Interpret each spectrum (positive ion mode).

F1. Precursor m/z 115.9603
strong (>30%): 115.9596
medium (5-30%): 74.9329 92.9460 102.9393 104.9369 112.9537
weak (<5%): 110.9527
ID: Likely inorganic or metal-containing ion. Estimated probability 0.80. Elutes at 6.2 min.

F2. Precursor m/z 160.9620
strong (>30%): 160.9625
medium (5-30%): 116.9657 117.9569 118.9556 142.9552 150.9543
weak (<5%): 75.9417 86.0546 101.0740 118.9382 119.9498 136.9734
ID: Likely inorganic or metal-containing ion. This scan alone may not settle the call. Estimated probability 0.73. Elutes at 6.3 min.

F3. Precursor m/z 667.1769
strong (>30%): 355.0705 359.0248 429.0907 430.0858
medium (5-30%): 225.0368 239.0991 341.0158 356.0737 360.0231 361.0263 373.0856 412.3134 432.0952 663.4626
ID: Likely siloxane background ion. This scan alone may not settle the call. Estimated probability 0.93. Elutes at 6.1 min.

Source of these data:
Organism or sample type: Homo sapiens
Mass spectrometer: maXis
Study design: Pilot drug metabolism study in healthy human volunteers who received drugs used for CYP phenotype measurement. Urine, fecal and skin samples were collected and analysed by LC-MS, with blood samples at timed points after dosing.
Sample metadata: material: urine; clinical group: healthy
Data set: DrugMetabolism
Accession: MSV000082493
